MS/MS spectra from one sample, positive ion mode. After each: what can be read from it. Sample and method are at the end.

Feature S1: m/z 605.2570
(255.0467,999)
(149.0227,921) (C8H5O3+)
(217.0850,281) (C13H13O3+)
(193.0490,266) (C10H9O4+)
(489.1289,249)
(403.1363,234) (C21H23O8+)
(461.1396,223)
(189.0539,209) (C11H9O3+)
(157.0466,180)
(207.0645,159) (C11H11O4+)
(341.0636,153) (C18H13O7+)
(323.1453,121)
(255.0816,118)
(305.0630,107)
(353.1201,105)
(351.1787,97) (C19H27O6+)
(257.0793,96) (C15H13O4+)
(519.1464,93)
(391.1385,92) (C20H23O8+)
(385.0882,84)
(421.1449,69)
(225.0721,68)
What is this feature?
Ion C31H41O12+, likely [M+H]+ of C31H40O12; structure open. This scan alone may not settle the call. Elutes at 1005 s.

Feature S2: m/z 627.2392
(627.2386,999) (precursor)
(375.1402,957) (C18H24NaO7+)
(277.0675,574) (C12H14NaO6+)
(541.1666,169) (C26H30NaO11+ (C5H10O lost))
(149.0226,153) (C8H5O3+)
(193.0490,89) (C10H9O4+)
(376.1424,82)
(373.1606,80) (C19H26NaO6+)
(305.0982,76) (C14H18NaO6+)
(403.1729,70) (C22H27O7+)
(217.0840,69)
(511.1553,53) (C25H28NaO10+)
(207.0643,48) (C11H11O4+)
(184.8107,39)
Annotation?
Ion C31H40NaO12+, likely [M+Na]+ of C31H40O12; structure open. Elutes at 990 s.

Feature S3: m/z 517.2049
(149.0229,999) (C8H5O3+)
(207.0646,189) (C11H11O4+)
(189.0541,162) (C11H9O3+)
(253.1063,128) (C13H17O5+)
(293.1376,127) (C16H21O5+)
(383.1110,117) (C21H19O7+)
(217.0853,103) (C13H13O3+)
(401.1216,88) (C21H21O8+)
(235.0953,79) (C13H15O4+)
(441.1529,64) (C24H25O8+ (C3H8O2 lost))
(69.0694,49) (C5H9+)
Annotation?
Ion C27H33O10+, likely [M+H]+ of C27H32O10; structure open. Elutes at 1000 s.

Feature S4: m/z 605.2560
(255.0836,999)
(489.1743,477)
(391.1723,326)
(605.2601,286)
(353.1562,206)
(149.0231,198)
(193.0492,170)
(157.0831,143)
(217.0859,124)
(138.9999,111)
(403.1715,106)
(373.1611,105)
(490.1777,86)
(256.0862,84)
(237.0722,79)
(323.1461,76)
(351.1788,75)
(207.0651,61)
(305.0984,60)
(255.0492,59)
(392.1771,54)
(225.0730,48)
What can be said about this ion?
Tentative composition C31H41O12+. This scan alone may not settle the call. Elutes at 988 s.

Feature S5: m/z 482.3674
(57.0331,999) (C3H5O+)
(157.1219,735) (C9H17O2+)
(115.0750,552) (C6H11O2+)
(99.0799,391) (C6H11O+)
(59.0488,381) (C3H7O+)
(81.0695,188) (C6H9+)
(117.0906,152) (C6H13O2+)
(97.0644,112) (C6H9O+)
(101.0956,53) (C6H13O+)
(75.0436,53) (C3H7O2+)
(158.1250,45)
Which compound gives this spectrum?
Ion C24H52NO8+, likely [M+NH4]+ of C24H48O8; structure open. Likely class: Organooxygen compounds. Elutes at 1005 s.
Ranked candidates for C24H48O8 [M+NH4]+: C=CCOCC(C)OCC(C)OCC(C)OCC(C)OCC(C)OCC(C)OCC(C)O (in silico) 22%; none of these 78%

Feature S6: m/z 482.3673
(57.0331,999) (C3H5O+)
(115.0750,891) (C6H11O2+)
(157.1219,736) (C9H17O2+)
(59.0488,570) (C3H7O+)
(99.0799,450) (C6H11O+)
(117.0906,260) (C6H13O2+)
(81.0694,247) (C6H9+)
(97.0643,142) (C6H9O+)
(101.0951,103) (C6H13O+)
(149.0221,94) (C8H5O3+)
(75.0433,73) (C3H7O2+)
(189.0527,66)
(69.0693,55) (C5H9+)
(151.0739,53) (C9H11O2+)
(109.1006,51) (C8H13+)
(175.1316,51) (C9H19O3+)
(135.0797,47) (C9H11O+)
(131.0847,43) (C10H11+)
Which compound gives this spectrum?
Ion C24H52NO8+, likely [M+NH4]+ of C24H48O8; structure open. Likely class: Organooxygen compounds. Elutes at 989 s.
Ranked candidates for C24H48O8 [M+NH4]+: C=CCOCC(C)OCC(C)OCC(C)OCC(C)OCC(C)OCC(C)OCC(C)O (in silico) 22%; none of these 78%

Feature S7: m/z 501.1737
(149.0229,999) (C8H5O3+)
(341.0646,374) (C18H13O7+)
(189.0541,341) (C11H9O3+)
(193.0490,199) (C10H9O4+)
(233.0804,87) (C13H13O4+)
(385.0910,77) (C20H17O8+)
(207.0646,75) (C11H11O4+)
(163.0383,56) (C9H7O3+)
(359.0762,41) (C18H15O8+)
What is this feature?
Ion C26H29O10+, likely [M+H]+ of C26H28O10; structure open. Elutes at 997 s.

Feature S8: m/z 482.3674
(57.0331,999) (C3H5O+)
(157.1217,703) (C9H17O2+)
(115.0748,676) (C6H11O2+)
(59.0488,414) (C3H7O+)
(99.0799,373) (C6H11O+)
(81.0694,166) (C6H9+)
(117.0905,159) (C6H13O2+)
(97.0642,145) (C6H9O+)
(75.0435,86) (C3H7O2+)
(158.1256,71)
(101.0948,47) (C6H13O+)
Best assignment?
Ion C24H52NO8+, likely [M+NH4]+ of C24H48O8; structure open. Elutes at 998 s.
Ranked candidates for C24H48O8 [M+NH4]+: C=CCOCC(C)OCC(C)OCC(C)OCC(C)OCC(C)OCC(C)OCC(C)O (in silico) 22%; none of these 78%

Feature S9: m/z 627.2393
(375.1401,999) (C18H24NaO7+)
(277.0672,762) (C12H14NaO6+)
(627.2390,640) (precursor)
(376.1420,146)
(373.1611,142) (C19H26NaO6+)
(149.0228,115) (C8H5O3+)
(541.1659,86) (C26H30NaO11+ (C5H10O lost))
(305.0963,50)
(278.0698,42)
Identity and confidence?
Ion C31H40NaO12+, likely [M+Na]+ of C31H40O12; structure open. Elutes at 1005 s.

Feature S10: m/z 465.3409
(57.0332,999) (C3H5O+)
(115.0750,575) (C6H11O2+)
(59.0488,431) (C3H7O+)
(157.1217,310) (C9H17O2+)
(81.0694,260) (C6H9+)
(97.0646,210) (C6H9O+)
(99.0801,196) (C6H11O+)
(117.0902,124) (C6H13O2+)
(75.0438,102) (C3H7O2+)
(149.0222,89) (C8H5O3+)
(69.0697,71) (C5H9+)
(121.0282,57) (C7H5O2+)
(273.1482,57)
(109.1012,55) (C8H13+)
(200.9575,55)
(447.9402,54)
(85.8861,54)
(101.0957,52) (C6H13O+)
(302.7410,49)
(409.7848,49)
(261.9044,49)
(161.0961,49) (C11H13O+)
What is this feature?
Ion C24H49O8+, likely [M+H]+ of C24H48O8; structure open. Elutes at 992 s.
Ranked candidates: C=CCOCC(C)OCC(C)OCC(C)OCC(C)OCC(C)OCC(C)OCC(C)O as [M+H]+ (in silico) 16%; PPG (8), CC(O)COC(C)COC(C)COC(C)COC(C)COC(C)COC(C)COC(C)CO as [M+H-H2O]+ 10%; none of these 74%

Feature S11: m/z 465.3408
(57.0332,999) (C3H5O+)
(115.0749,788) (C6H11O2+)
(59.0488,513) (C3H7O+)
(157.1218,424) (C9H17O2+)
(81.0694,350) (C6H9+)
(99.0799,309) (C6H11O+)
(97.0643,276) (C6H9O+)
(117.0907,176) (C6H13O2+)
(75.0436,122) (C3H7O2+)
(149.0224,74) (C8H5O3+)
(101.0954,57) (C6H13O+)
(193.0490,57)
(119.0850,56) (C9H11+)
(69.0696,54) (C5H9+)
(263.1416,52)
(79.0535,51) (C6H7+)
(331.1275,41)
(107.0854,41) (C8H11+)
Annotation?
Ion C24H49O8+, likely [M+H]+ of C24H48O8; structure open. Elutes at 991 s.
Ranked candidates: C=CCOCC(C)OCC(C)OCC(C)OCC(C)OCC(C)OCC(C)OCC(C)O as [M+H]+ (in silico) 16%; PPG (8), CC(O)COC(C)COC(C)COC(C)COC(C)COC(C)COC(C)COC(C)CO as [M+H-H2O]+ 10%; none of these 74%

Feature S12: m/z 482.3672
(57.0331,999) (C3H5O+)
(157.1218,884) (C9H17O2+)
(115.0749,783) (C6H11O2+)
(59.0488,471) (C3H7O+)
(99.0799,445) (C6H11O+)
(81.0695,225) (C6H9+)
(117.0906,212) (C6H13O2+)
(97.0644,144) (C6H9O+)
(158.1257,63)
(75.0438,62) (C3H7O2+)
(101.0958,49) (C6H13O+)
What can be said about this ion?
Ion C24H52NO8+, likely [M+NH4]+ of C24H48O8; structure open. Elutes at 996 s.
Ranked candidates for C24H48O8 [M+NH4]+: C=CCOCC(C)OCC(C)OCC(C)OCC(C)OCC(C)OCC(C)OCC(C)O (in silico) 22%; none of these 78%

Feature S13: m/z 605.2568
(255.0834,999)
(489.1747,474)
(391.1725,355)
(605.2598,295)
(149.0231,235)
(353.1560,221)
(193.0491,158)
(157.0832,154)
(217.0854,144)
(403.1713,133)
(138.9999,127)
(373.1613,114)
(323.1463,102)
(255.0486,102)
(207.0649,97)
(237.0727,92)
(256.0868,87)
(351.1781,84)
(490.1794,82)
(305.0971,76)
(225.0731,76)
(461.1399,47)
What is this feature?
Tentative composition C31H41O12+. This scan alone may not settle the call. Elutes at 989 s.

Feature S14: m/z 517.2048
(149.0229,999) (C8H5O3+)
(253.1062,190) (C13H17O5+)
(207.0645,189) (C11H11O4+)
(293.1375,181) (C16H21O5+)
(189.0540,172) (C11H9O3+)
(383.1112,117) (C21H19O7+)
(217.0852,105) (C13H13O3+)
(235.0956,89) (C13H15O4+)
(401.1216,72) (C21H21O8+)
(441.1528,64) (C24H25O8+ (C3H8O2 lost))
(69.0695,41) (C5H9+)
What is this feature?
Ion C27H33O10+, likely [M+H]+ of C27H32O10; structure open. Elutes at 999 s.

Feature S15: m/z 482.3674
(57.0332,999) (C3H5O+)
(115.0750,958) (C6H11O2+)
(157.1220,886) (C9H17O2+)
(59.0488,540) (C3H7O+)
(99.0799,460) (C6H11O+)
(81.0696,280) (C6H9+)
(117.0906,239) (C6H13O2+)
(97.0644,187) (C6H9O+)
(75.0435,115) (C3H7O2+)
(101.0950,96) (C6H13O+)
(398.8231,66)
(195.1570,47)
(364.9939,46)
(268.1129,44)
(60.8973,43)
(234.9773,42)
(79.0533,41) (C6H7+)
(172.1420,41)
(327.8878,41)
Which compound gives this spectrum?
Ion C24H52NO8+, likely [M+NH4]+ of C24H48O8; structure open. Likely class: Organooxygen compounds. Elutes at 985 s.
Ranked candidates for C24H48O8 [M+NH4]+: C=CCOCC(C)OCC(C)OCC(C)OCC(C)OCC(C)OCC(C)OCC(C)O (in silico) 22%; none of these 78%

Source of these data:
Source given for the study: environmental samples
MS platform: Q Exactive
Preparation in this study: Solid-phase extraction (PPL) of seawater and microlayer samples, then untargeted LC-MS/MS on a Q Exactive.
Material: dissolved organic matter
Setting: seaspray mesocosm
Extract: solid-phase extraction (PPL)
Study: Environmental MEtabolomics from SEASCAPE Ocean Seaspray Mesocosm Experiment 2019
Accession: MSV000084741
